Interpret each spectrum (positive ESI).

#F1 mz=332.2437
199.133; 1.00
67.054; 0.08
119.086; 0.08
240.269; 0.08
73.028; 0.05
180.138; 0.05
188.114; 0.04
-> Tentative composition C17H34NO5+.
Peak formulas, by exact mass: m/z 67.054 C5H7+; m/z 73.028 C3H5O2+; m/z 119.086 C9H11+; m/z 180.138 C11H18NO+ (C6H16O4 lost); m/z 199.133 C11H19O3+ (C6H15NO2 lost)

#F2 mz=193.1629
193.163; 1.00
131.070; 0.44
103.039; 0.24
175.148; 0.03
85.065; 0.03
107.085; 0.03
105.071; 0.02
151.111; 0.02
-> Unknown.

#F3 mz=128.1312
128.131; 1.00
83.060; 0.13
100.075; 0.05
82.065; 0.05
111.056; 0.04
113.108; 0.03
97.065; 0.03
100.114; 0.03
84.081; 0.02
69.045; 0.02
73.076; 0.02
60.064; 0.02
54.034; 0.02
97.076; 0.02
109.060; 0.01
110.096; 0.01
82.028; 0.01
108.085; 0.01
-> By mass alone: 113.108 C6H13N2+, 84.081 C5H10N+, 73.076 C3H9N2+. Commonly read as 84.081 (lysine or pipecolate immonium), though other structures fit.

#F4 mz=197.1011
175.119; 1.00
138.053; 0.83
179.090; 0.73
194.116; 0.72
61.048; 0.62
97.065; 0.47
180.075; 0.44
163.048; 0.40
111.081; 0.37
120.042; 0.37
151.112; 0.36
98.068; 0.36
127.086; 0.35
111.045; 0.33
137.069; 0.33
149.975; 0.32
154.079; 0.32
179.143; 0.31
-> Tentative composition C6H14N4NaO2+.

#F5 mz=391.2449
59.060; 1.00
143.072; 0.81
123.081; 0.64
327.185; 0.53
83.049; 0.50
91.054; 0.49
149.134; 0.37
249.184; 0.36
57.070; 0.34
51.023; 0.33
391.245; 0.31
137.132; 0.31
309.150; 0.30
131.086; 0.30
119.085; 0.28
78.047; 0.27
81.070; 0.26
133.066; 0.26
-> Candidate ion formulas, none certain: C18H35N2O7+ (score 0.09, explains 72%). By mass alone: 131.086 C10H11+, 123.081 C8H11O+, 119.085 C9H11+, 91.054 C7H7+, 83.049 C5H7O+, 81.070 C6H9+, 59.060 C2H7N2+, 57.070 C4H9+, 51.023 C4H3+. Commonly read as 91.054 (benzyl or tropylium), though other structures fit.

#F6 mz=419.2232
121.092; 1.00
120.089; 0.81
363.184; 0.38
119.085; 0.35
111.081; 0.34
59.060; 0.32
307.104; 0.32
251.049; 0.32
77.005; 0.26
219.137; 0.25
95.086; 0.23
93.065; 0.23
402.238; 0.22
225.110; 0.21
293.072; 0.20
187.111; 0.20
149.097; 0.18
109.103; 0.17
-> By mass alone: 119.085 C9H11+, 95.086 C7H11+, 59.060 C2H7N2+.

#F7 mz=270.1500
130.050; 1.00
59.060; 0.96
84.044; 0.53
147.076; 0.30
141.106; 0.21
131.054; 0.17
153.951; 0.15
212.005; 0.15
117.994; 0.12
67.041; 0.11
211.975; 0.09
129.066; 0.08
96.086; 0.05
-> Losses from the precursor: C5H7NO3 to 141.106. By mass alone: 84.044 C4H6NO+, 59.060 C2H7N2+. Commonly read as 84.044 (glutamate or glutamine fragment), though other structures fit.

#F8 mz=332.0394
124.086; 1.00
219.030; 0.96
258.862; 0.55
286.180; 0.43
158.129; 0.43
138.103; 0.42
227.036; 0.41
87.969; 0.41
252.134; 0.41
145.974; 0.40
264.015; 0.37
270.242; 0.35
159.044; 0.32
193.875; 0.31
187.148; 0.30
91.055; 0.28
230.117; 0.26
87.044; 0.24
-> By mass alone: 124.086 C6H10N3+, 91.055 C7H7+, 87.044 C4H7O2+. Commonly read as 91.055 (benzyl or tropylium), though other structures fit.
